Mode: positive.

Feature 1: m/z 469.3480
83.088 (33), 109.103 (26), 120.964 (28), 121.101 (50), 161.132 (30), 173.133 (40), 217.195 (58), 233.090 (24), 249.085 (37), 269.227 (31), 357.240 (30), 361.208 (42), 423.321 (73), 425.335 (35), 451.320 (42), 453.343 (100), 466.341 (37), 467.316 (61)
By mass alone: 173.133 C13H17+, 161.132 C12H17+, 121.101 C9H13+. No formula scored well. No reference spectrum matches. Elutes at 446 s.

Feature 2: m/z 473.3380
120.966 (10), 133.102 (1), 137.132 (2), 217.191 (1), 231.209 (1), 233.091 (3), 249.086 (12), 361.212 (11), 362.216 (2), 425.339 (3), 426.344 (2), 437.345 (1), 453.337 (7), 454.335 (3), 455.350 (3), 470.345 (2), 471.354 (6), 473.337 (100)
Best ion formula, uncertain: C24H51NaO5P+. Elutes at 448 s.

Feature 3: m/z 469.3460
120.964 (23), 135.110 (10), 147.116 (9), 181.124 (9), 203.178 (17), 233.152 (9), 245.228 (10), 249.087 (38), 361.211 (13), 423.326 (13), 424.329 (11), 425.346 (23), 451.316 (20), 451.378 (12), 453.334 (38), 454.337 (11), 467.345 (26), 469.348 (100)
By mass alone: 147.116 C11H15+. No formula scored well. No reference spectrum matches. Elutes at 448 s.

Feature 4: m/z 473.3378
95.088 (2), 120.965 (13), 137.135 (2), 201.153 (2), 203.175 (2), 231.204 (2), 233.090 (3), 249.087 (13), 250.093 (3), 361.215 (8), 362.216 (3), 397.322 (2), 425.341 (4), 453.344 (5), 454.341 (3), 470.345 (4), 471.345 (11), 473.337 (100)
Best ion formula, uncertain: C24H51NaO5P+. Elutes at 449 s.

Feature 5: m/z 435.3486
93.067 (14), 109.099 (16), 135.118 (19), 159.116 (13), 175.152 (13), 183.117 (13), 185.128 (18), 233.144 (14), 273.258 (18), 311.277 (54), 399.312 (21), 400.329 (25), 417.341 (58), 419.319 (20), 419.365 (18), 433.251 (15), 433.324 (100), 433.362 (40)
By mass alone: 159.116 C12H15+. No formula scored well. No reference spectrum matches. Elutes at 449 s.

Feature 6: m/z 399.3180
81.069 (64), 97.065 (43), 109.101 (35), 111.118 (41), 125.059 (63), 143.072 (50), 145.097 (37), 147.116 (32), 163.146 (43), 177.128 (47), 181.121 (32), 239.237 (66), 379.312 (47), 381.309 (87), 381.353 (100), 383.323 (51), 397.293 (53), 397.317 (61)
Neutral losses: HF to 379.312. By mass alone: 145.097 C6H13N2O2+, 125.059 C7H9O2+, 109.101 C8H13+, 97.065 C6H9O+, 81.069 C6H9+. No formula scored well. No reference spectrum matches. Elutes at 450 s.

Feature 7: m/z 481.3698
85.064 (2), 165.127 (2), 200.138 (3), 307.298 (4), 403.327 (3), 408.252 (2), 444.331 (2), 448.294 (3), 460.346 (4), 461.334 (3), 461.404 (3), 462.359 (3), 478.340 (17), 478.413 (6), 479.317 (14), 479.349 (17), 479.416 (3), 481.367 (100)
By mass alone: 165.127 C11H17O+. No formula scored well. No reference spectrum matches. Elutes at 450 s.

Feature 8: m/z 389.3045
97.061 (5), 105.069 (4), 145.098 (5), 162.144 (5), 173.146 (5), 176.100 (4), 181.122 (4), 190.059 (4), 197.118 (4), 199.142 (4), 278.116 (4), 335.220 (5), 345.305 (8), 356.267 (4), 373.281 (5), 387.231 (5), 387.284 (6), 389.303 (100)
Best ion formula, uncertain: C25H41O3+. This spectrum alone may not be enough to confirm it. Elutes at 450 s.

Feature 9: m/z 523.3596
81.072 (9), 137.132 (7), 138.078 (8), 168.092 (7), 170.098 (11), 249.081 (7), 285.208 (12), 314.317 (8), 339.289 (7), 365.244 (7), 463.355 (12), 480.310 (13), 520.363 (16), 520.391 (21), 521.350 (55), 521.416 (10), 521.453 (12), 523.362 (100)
Best ion formula, uncertain: C28H52NaO7+. A better scan would help confirm this. Elutes at 451 s.

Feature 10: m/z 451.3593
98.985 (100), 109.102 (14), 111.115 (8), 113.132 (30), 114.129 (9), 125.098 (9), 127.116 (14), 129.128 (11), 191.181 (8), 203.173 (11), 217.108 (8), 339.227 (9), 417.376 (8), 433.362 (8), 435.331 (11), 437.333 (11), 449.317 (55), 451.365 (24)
By mass alone: 113.132 C8H17+. No formula scored well. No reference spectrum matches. Elutes at 451 s.

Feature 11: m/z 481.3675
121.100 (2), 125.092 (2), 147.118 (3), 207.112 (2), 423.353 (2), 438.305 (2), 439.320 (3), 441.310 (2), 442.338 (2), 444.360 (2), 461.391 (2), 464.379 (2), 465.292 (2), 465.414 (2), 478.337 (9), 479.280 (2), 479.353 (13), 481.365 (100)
Neutral losses: C3H6 to 439.320. By mass alone: 121.100 C9H13+. No formula scored well. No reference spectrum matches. Elutes at 451 s.

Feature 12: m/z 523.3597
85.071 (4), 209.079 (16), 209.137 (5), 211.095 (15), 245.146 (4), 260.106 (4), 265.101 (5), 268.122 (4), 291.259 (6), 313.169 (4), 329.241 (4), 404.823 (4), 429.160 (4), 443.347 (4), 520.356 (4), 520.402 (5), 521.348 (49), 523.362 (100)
Best ion formula, uncertain: C28H52NaO7+. A better scan would help confirm this. Elutes at 452 s.

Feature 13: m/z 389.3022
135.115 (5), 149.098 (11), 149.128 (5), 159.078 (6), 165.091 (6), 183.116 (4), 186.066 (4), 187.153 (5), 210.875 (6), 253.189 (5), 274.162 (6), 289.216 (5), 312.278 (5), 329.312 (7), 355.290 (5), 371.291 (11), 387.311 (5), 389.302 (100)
Best ion formula, uncertain: C23H42NaO3+. Another ion of the same compound would help confirm this. Elutes at 452 s.

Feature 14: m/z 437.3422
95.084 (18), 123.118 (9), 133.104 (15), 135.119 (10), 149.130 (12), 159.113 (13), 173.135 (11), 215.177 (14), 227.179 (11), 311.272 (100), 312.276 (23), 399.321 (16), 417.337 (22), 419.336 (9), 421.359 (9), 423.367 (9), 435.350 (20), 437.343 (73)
Best ion formula, uncertain: C30H45O2+. Elutes at 452 s.

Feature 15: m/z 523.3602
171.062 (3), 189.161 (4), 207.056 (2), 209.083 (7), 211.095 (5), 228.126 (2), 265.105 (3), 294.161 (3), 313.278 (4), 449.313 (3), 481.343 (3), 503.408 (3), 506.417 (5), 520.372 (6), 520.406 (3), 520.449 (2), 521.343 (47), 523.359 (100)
Best ion formula, uncertain: C28H52NaO7+. A better scan would help confirm this. Elutes at 453 s.

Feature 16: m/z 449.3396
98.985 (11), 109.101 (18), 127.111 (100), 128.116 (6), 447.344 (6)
Tentatively bis(2-ethylhexyl) (2-ethyl-6-oxohexyl) phosphate, CCCCC(CC)COP(=O)(OCC(CC)CCCC)OCC(CC)CCCC=O (C24H49O5P, [M+H]+). Another ion of the same compound would help confirm this. Elutes at 453 s.
Peak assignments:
98.985 = H4O4P+
109.101 = C8H13+
127.111 = C8H15O+

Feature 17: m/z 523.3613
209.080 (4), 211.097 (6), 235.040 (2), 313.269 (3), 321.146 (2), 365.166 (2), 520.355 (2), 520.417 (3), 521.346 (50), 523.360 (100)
Best ion formula, uncertain: C28H52NaO7+. A better scan would help confirm this. Elutes at 453 s.

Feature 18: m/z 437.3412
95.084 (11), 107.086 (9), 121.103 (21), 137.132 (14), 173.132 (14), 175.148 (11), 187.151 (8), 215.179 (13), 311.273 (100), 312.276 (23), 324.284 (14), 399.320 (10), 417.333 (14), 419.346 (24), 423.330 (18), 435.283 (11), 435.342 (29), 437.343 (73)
By mass alone: 173.132 C13H17+, 137.132 C10H17+. Formula candidates: C30H45O2+ (score 0.32, explains 41%). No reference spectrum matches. Elutes at 453 s.

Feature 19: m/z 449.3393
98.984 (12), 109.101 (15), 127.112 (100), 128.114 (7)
Best ion formula, uncertain: C24H50O5P+. Elutes at 454 s.
Peak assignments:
98.984 = H4O4P+
109.101 = C8H13+
127.112 = C8H15O+

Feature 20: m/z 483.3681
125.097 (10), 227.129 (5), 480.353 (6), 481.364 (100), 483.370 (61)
Best ion formula, uncertain: C28H51O6+. A better scan would help confirm this. Some main peaks are unassigned, so the spectrum may be mixed. Elutes at 454 s.

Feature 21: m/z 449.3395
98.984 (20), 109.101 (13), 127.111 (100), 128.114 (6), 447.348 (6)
Best ion formula, uncertain: C24H50O5P+. Elutes at 455 s.
Peak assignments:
98.984 = H4O4P+
109.101 = C8H13+
127.111 = C8H15O+

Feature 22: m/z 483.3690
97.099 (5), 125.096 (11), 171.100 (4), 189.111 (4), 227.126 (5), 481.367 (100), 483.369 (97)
Best ion formula, uncertain: C28H51O6+. A better scan would help confirm this. Elutes at 455 s.

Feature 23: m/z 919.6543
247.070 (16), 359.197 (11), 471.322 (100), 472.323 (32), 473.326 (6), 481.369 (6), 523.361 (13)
Best ion formula, uncertain: C48H98NaO10P2+. Another ion of the same compound would help confirm this. Elutes at 455 s.
Peak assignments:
247.070 = C8H17NaO5P+

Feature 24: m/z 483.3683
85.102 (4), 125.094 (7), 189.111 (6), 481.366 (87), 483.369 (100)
Best ion formula, uncertain: C28H51O6+. A better scan would help confirm this. Elutes at 456 s.

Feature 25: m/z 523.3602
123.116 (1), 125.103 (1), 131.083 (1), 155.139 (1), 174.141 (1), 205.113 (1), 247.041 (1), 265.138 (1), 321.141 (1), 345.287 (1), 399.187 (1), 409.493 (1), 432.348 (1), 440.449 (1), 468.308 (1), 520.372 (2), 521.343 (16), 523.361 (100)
Best ion formula, uncertain: C28H52NaO7+. A better scan would help confirm this. Elutes at 456 s.
